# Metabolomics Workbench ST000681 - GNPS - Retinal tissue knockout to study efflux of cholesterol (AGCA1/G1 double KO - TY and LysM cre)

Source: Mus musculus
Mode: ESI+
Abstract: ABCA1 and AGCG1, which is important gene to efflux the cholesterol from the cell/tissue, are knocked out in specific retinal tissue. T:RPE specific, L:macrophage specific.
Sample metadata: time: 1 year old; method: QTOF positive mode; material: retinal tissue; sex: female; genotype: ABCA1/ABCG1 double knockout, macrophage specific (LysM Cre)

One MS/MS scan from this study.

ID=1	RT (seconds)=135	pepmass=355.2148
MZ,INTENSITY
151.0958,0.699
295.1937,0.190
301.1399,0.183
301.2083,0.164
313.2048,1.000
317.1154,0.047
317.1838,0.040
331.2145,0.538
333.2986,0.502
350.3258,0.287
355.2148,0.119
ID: Precursor loses C2H2O to 313.2048, C2H4O2 to 295.1937. No formula scored well. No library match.
